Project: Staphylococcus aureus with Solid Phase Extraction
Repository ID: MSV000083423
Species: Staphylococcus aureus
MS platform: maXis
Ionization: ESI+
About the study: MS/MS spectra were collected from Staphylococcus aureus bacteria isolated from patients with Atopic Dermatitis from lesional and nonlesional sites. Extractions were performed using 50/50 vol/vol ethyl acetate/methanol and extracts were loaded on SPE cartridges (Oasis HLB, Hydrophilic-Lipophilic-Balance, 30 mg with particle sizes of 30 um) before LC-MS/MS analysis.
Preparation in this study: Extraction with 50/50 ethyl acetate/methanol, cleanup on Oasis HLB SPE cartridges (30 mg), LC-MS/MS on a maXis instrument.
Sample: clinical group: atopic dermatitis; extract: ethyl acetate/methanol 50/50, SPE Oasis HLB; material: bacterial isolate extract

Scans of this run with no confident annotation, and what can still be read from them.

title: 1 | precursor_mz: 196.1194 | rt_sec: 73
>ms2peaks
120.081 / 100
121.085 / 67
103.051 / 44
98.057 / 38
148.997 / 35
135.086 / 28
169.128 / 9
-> Low-mass fragments fit 121.085 C5H13O3+, 120.081 C8H10N+.

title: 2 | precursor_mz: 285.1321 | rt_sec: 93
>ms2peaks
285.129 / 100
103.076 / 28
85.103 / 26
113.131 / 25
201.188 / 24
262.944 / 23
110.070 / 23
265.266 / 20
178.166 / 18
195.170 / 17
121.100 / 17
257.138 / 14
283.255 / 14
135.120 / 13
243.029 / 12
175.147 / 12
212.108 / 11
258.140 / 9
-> Neutral losses: CO to 257.138. Low-mass fragments fit 113.131 C8H17+.

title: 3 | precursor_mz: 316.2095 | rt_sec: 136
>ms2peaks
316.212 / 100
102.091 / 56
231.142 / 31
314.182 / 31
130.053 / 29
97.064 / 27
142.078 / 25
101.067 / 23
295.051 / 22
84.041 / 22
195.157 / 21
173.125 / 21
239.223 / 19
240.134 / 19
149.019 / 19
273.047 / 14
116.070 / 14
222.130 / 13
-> Ion formula probably C16H30NO5+. This spectrum alone may not be enough to confirm it.

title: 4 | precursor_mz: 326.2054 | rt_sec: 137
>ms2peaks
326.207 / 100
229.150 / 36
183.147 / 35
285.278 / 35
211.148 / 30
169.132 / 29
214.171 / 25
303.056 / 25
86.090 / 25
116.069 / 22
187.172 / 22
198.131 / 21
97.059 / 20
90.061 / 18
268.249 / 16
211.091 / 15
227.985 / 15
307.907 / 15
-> The ion is C16H28N3O4+. This scan alone may not settle the call. Some main peaks are unassigned, so the spectrum may be mixed.

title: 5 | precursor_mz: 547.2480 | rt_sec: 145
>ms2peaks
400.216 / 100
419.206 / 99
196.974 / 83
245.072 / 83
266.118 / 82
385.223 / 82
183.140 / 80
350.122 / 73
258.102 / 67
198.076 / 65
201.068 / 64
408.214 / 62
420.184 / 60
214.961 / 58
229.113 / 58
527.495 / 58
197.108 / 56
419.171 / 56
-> Ion C23H36N6NaO8+, likely [M+Na]+ of C23H36N6O8; structure open. This ion alone may not settle the call. (p = 0.72).
Annotated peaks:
  197.108 = C13H13N2+
  266.118 = C17H16NO2+
  408.214 = C20H30N3O6+

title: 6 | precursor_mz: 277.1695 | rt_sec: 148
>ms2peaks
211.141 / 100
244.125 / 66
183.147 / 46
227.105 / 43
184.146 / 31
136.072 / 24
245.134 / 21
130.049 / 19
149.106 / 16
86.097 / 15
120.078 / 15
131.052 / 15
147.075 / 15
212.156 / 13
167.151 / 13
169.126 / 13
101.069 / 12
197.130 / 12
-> Low-mass fragments fit 101.069 C4H9N2O+, 86.097 C5H12N+.

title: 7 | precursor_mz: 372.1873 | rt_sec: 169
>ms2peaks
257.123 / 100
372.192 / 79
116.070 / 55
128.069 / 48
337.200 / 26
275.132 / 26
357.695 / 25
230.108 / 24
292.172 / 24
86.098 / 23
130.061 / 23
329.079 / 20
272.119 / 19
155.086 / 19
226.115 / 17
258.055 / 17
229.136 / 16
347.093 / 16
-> Ion C20H26N3O4+, likely [M+H]+ of C20H25N3O4; structure open. This scan alone may not settle the call. (p = 0.78).
Annotated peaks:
  86.098 = C5H12N+
  116.070 = C5H10NO2+
  128.069 = C6H10NO2+
  130.061 = C4H8N3O2+
  155.086 = C12H11+
  226.115 = C10H16N3O3+
  272.119 = C18H14N3+
  372.192 = precursor

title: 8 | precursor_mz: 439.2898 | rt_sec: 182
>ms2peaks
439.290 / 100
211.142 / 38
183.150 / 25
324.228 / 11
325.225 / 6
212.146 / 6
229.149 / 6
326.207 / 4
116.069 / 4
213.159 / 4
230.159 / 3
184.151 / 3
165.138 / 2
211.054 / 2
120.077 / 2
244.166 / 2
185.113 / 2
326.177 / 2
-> Ion C22H39N4O5+, likely [M+H]+ of C22H38N4O5; structure open. Class: Polypeptides. This scan alone may not settle the call. (p = 0.91).
Annotated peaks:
  116.069 = C5H10NO2+
  120.077 = C3H10N3O2+
  165.138 = C10H17N2+
  183.150 = C10H19N2O+
  211.142 = C11H19N2O2+
  213.159 = C11H21N2O2+
  324.228 = C17H30N3O3+
  439.290 = precursor
Chance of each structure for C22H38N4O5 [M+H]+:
  CCC(C)C(N)C(=O)N1CCCC1C(=O)NC(CC(C)C)C(=O)N1CCCC1C(=O)O (in silico): 0.06
  CC(C)CC(N)C(=O)N1CCCC1C(=O)NC(CC(C)C)C(=O)N1CCCC1C(=O)O (in silico): 0.06
  CCC(C)C(NC(=O)C1CCCN1C(=O)C(N)CC(C)C)C(=O)N1CCCC1C(=O)O (in silico): 0.04
  other: 0.84

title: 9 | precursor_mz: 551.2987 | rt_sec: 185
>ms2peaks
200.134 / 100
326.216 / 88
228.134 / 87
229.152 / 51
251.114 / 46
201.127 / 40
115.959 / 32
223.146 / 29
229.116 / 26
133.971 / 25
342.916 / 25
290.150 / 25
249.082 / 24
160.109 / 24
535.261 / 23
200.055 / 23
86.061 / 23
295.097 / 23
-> Low-mass fragments fit 86.061 C4H8NO+.

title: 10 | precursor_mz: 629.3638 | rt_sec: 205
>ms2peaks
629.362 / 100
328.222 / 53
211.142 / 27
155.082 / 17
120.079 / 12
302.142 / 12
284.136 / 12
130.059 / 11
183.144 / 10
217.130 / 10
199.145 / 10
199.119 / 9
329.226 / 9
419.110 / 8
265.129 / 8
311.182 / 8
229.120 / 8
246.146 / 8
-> Ion formula probably C32H49N6O7+. (p = 0.58).
Annotated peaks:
  120.079 = C8H10N+
  155.082 = C7H11N2O2+
  328.222 = C16H30N3O4+
  629.362 = precursor
Chance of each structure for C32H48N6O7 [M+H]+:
  CCC(C)C(NC(=O)C1CCCN1C(=O)C(Cc1ccccc1)NC(=O)C1CCCN1C(=O)CN)C(=O)NC(C(=O)O)C(C)C: 0.29
  CCC(C)C(NC(=O)C(NC(=O)C1CCCN1C(=O)C(Cc1ccccc1)NC(=O)C1CCCN1C(=O)CN)C(C)C)C(=O)O: 0.05
  other: 0.66

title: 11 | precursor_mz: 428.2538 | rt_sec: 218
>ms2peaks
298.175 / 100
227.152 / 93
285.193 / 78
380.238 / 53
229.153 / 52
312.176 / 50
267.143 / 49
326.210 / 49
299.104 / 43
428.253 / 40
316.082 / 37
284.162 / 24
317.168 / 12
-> Tentative formulas, best first: C21H38N3O4S+ (score 0.08, explains 93%).

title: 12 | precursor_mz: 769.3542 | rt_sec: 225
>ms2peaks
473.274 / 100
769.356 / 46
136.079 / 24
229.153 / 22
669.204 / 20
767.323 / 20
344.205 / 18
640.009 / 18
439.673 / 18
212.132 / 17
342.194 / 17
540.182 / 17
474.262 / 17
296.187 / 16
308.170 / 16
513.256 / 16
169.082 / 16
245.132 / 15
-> Ion C39H50N6NaO9+, likely [M+Na]+ of C39H50N6O9; structure open. This ion alone may not settle the call. (p = 0.75)

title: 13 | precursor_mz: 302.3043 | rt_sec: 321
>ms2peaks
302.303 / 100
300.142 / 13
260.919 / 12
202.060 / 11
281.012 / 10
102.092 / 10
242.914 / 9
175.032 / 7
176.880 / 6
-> Ion formula probably C18H40NO2+.

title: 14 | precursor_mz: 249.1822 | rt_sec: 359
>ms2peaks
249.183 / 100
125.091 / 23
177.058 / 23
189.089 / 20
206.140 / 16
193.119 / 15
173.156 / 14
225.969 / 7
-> Ion formula probably C16H25O2+. This scan alone may not settle the call.

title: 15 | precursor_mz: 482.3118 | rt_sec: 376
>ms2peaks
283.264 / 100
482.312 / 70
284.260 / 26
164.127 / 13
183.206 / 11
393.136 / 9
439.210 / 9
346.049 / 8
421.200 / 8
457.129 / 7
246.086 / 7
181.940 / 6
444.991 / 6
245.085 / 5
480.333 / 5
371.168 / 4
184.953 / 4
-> Low-mass fragments fit 164.127 C7H18NO3+. Tentative formulas, best first: C26H44NO7+ (score 0.17, explains 45%).

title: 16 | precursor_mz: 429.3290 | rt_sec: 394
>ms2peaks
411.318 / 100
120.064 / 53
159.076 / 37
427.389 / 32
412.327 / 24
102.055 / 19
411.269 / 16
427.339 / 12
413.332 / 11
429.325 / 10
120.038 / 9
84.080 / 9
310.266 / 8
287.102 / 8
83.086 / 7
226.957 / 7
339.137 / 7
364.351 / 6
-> Ion formula probably C23H45N2O5+. This scan alone may not settle the call. (p = 0.84).
Annotated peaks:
  83.086 = C6H11+
  84.080 = C5H10N+
  102.055 = C4H8NO2+
  120.064 = C4H10NO3+
  159.076 = C6H11N2O3+
  411.318 = C23H43N2O4+ (loss of H2O)

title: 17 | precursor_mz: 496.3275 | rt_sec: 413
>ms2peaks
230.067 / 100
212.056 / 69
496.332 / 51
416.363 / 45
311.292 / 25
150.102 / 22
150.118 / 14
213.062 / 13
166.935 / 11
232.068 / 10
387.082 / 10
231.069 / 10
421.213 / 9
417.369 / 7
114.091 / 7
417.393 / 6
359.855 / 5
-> Ion C24H50NO7S+, likely [M+H]+ of C24H49NO7S; structure open. This scan alone may not settle the call. (p = 0.85).
Annotated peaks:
  114.091 = C6H12NO+
  311.292 = C20H39O2+
  496.332 = precursor
Chance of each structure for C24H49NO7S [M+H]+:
  CCCCCCCCCCCCCCCCCC(=O)OCCN(CCO)CCOS(=O)(=O)O (in silico): 0.17
  other: 0.83

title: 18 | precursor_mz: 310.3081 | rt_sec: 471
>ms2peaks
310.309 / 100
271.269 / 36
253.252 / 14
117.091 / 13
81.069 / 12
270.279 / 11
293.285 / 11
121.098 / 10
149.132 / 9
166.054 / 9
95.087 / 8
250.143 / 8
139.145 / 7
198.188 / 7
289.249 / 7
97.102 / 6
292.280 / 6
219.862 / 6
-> Ion formula probably C20H40NO+. This scan alone may not settle the call.

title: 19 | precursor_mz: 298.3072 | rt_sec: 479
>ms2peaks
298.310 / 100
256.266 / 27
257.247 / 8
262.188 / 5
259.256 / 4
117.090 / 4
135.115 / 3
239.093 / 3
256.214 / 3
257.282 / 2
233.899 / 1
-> The ion is C19H40NO+. This scan alone may not settle the call.
